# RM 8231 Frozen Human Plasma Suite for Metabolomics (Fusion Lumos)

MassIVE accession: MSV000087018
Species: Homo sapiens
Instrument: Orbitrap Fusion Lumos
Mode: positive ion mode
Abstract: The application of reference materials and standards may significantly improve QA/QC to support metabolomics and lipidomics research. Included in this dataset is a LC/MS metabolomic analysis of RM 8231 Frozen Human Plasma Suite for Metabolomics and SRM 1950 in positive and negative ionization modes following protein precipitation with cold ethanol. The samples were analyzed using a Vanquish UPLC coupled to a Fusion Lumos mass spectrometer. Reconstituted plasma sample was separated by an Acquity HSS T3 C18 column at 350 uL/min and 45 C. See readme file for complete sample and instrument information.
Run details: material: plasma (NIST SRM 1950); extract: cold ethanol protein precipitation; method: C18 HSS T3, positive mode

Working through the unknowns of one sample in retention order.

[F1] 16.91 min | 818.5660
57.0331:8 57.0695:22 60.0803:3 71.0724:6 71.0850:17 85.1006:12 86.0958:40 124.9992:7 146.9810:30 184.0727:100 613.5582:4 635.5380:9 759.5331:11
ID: Best ion formula, uncertain: C45H82NNaO8P+. Likely class: Glycerophospholipids. Confidence 0.69.
Annotated peaks: 146.9810 C2H5NaO4P+; 86.0958 C5H12N+; 85.1006 C6H13+; 71.0850 C5H11+; 57.0695 C4H9+; 57.0331 C3H5O+

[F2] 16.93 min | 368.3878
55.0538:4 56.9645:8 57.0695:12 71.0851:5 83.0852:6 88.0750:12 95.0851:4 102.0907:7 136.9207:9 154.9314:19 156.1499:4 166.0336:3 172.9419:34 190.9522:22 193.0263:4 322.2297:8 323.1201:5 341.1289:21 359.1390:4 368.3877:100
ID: Likely formula C24H49NO ([M+H]+, ion C24H50NO+).

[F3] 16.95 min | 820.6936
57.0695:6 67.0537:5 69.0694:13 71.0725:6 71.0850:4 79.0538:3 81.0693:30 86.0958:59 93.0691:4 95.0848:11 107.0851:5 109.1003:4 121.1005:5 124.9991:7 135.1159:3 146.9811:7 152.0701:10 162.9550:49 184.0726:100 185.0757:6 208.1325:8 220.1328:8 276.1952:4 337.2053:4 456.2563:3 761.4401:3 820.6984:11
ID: Fragments with one fitting formula: 152.0701 C8H10NO2+, 121.1005 C9H13+, 107.0851 C8H11+, 95.0848 C7H11+, 86.0958 C5H12N+, 81.0693 C6H9+, 69.0694 C5H9+, 57.0695 C4H9+.

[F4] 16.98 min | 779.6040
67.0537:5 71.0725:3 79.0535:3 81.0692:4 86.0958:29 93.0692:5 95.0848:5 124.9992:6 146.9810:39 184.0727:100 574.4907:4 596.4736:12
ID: Tentatively the lipid SM 40:5;O2 (C45H83N2O6P, [M+H]+). Confidence 0.59.
Annotated peaks: 184.0727 C5H15NO4P+; 124.9992 C2H6O4P+; 95.0848 C7H11+; 93.0692 C7H9+; 86.0958 C5H12N+; 81.0692 C6H9+; 67.0537 C5H7+

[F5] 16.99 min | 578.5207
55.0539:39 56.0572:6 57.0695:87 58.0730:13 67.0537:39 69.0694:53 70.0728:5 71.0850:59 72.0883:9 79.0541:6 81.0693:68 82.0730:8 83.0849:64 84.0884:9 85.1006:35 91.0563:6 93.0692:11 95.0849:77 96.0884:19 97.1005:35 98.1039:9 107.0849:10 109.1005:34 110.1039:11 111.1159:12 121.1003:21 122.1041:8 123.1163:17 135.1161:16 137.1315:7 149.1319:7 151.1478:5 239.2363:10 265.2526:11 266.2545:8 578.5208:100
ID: Fragments with one fitting formula: 149.1319 C11H17+, 137.1315 C10H17+, 135.1161 C10H15+, 123.1163 C9H15+, 121.1003 C9H13+, 111.1159 C8H15+, 109.1005 C8H13+, 107.0849 C8H11+, 97.1005 C7H13+, 95.0849 C7H11+, 93.0692 C7H9+, 85.1006 C6H13+, 83.0849 C6H11+, 81.0693 C6H9+, 79.0541 C6H7+, 71.0850 C5H11+, 69.0694 C5H9+, 67.0537 C5H7+, 57.0695 C4H9+, 55.0539 C4H7+.

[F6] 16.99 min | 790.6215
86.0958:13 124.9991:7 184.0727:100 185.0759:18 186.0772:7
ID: Tentatively the lipid PC 36:1 (C44H86NO8P, [M+H]+). What was isolated is the M+2 isotope of that ion. Confidence 0.62.

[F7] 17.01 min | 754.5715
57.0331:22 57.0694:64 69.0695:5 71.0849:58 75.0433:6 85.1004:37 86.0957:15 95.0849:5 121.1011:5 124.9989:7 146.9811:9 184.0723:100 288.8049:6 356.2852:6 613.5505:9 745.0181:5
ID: Fragments with one fitting formula: 95.0849 C7H11+, 86.0957 C5H12N+, 85.1004 C6H13+, 75.0433 C3H7O2+, 71.0849 C5H11+, 69.0695 C5H9+, 57.0694 C4H9+, 57.0331 C3H5O+.

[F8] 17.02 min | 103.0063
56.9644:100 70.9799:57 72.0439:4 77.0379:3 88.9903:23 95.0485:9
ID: Probably not a sample metabolite as such: calcium adduct ion, CaC2H7O2+. Confidence 0.87.

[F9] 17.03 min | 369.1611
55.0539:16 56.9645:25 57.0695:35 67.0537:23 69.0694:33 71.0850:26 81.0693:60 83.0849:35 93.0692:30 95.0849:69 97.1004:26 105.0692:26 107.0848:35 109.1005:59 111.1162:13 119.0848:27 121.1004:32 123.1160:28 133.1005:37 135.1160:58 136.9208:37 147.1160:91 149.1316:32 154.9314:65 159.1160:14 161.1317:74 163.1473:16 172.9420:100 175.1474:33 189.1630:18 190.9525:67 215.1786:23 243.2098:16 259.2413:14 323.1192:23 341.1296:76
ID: Mass differences fit C2H4 to 341.1296, C2H6O to 323.1192. Fragments with one fitting formula: 163.1473 C12H19+, 161.1317 C12H17+, 159.1160 C12H15+, 149.1316 C11H17+, 147.1160 C11H15+, 135.1160 C10H15+, 133.1005 C10H13+, 123.1160 C9H15+, 121.1004 C9H13+, 119.0848 C9H11+, 111.1162 C8H15+, 109.1005 C8H13+, 107.0848 C8H11+, 105.0692 C8H9+, 97.1004 C7H13+, 95.0849 C7H11+, 93.0692 C7H9+, 83.0849 C6H11+, 81.0693 C6H9+, 71.0850 C5H11+, 69.0694 C5H9+, 67.0537 C5H7+, 57.0695 C4H9+, 55.0539 C4H7+.

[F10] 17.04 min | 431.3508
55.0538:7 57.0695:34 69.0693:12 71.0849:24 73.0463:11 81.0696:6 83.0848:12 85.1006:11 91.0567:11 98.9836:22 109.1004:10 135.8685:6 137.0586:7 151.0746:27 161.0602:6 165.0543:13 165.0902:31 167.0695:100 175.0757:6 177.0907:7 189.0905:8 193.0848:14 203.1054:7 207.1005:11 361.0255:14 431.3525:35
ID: Best ion formula, uncertain: C28H47O3+. Confidence 0.78.
Structure candidates for C28H46O3 [M+H]+, most likely first: 0.09 CC(=CCC1=C(O)C(C)=C(C)C(=O)C1=O)CCCC(C)CCCC(C)CCCC(C)C; 0.07 CC1=C(C)C2=C(CCC(C)(CCCC(C)CCCC(C)CCCC(C)C)O2)C(=O)C1=O; 0.04 COC1=C(CC=C(C)CCCC(C)CCCC(C)CCCC(C)C)C(=O)C(C)=CC1=O; 0.03 Cc1c(O)cc2c(c1C)OC(C)(CCCC(C)CCCC(C)CCCC(C)C)CC2=O; 0.77 not listed
Annotated peaks: 431.3525 precursor; 207.1005 C12H15O3+; 203.1054 C13H15O2+; 193.0848 C11H13O3+; 189.0905 C12H13O2+; 177.0907 C11H13O2+; 167.0695 C9H11O3+; 165.0902 C10H13O2+; 165.0543 C9H9O3+; 151.0746 C9H11O2+; 137.0586 C8H9O2+; 109.1004 C8H13+; 85.1006 C6H13+; 83.0848 C6H11+; 81.0696 C6H9+; 71.0849 C5H11+; 69.0693 C5H9+; 57.0695 C4H9+; 55.0538 C4H7+

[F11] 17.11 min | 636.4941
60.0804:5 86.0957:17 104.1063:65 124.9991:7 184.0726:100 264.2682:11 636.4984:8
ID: Tentatively the lipid LPC 26:0 (C34H70NO7P, [M+H]+). Confidence 0.58.
Annotated peaks: 636.4984 precursor; 184.0726 C5H15NO4P+; 124.9991 C2H6O4P+; 104.1063 C5H14NO+; 86.0957 C5H12N+; 60.0804 C3H10N+

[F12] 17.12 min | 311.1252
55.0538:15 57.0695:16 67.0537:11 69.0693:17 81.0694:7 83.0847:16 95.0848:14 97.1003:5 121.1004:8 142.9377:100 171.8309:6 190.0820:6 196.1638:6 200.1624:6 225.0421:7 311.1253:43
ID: Best ion formula, uncertain: C14H28ClOS2+. A better scan would help confirm this. Confidence 0.79.
Annotated peaks: 311.1253 precursor; 142.9377 C2H4ClOS2+; 121.1004 C9H13+; 97.1003 C7H13+; 95.0848 C7H11+; 83.0847 C6H11+; 81.0694 C6H9+; 69.0693 C5H9+; 67.0537 C5H7+; 57.0695 C4H9+; 55.0538 C4H7+

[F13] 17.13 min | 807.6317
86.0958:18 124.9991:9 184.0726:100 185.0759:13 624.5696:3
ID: Best ion formula, uncertain: C45H89N2NaO6P+. Confidence 0.77.
Annotated peaks: 86.0958 C5H12N+

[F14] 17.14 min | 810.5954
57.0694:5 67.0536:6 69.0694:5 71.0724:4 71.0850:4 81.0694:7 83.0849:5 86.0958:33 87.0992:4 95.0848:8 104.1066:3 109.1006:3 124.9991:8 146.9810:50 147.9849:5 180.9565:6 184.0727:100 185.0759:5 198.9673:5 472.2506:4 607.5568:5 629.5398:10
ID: Likely formula C46H84NO8P ([M+H]+, ion C46H85NO8P+). Likely class: Glycerophospholipids. Confidence 0.88.
Annotated peaks: 184.0727 C5H15NO4P+; 124.9991 C2H6O4P+; 95.0848 C7H11+; 86.0958 C5H12N+; 83.0849 C6H11+; 81.0694 C6H9+; 69.0694 C5H9+; 67.0536 C5H7+; 57.0694 C4H9+

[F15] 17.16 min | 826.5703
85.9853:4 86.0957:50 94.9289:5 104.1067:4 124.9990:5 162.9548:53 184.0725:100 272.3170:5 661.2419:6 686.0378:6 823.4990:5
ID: Likely the lipid PC 36:1 (C44H86NO8P, [M+K]+). This ion alone may not settle the call. Confidence 0.83.
Annotated peaks: 162.9548 C2H5KO4P+; 104.1067 C5H14NO+; 86.0957 C5H12N+

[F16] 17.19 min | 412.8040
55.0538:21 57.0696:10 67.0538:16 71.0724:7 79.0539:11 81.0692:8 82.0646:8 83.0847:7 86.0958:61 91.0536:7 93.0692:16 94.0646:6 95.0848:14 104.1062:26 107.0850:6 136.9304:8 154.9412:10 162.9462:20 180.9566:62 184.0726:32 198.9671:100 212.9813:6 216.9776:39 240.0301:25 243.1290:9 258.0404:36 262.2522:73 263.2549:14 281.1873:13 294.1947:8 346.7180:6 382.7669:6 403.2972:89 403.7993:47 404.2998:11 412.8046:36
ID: Fragments with one fitting formula: 107.0850 C8H11+, 104.1062 C5H14NO+, 95.0848 C7H11+, 94.0646 C6H8N+, 93.0692 C7H9+, 91.0536 C7H7+, 86.0958 C5H12N+, 83.0847 C6H11+, 82.0646 C5H8N+, 81.0692 C6H9+, 79.0539 C6H7+, 67.0538 C5H7+, 57.0696 C4H9+, 55.0538 C4H7+. Often a marker: 104.1062 (choline); isomers are possible.
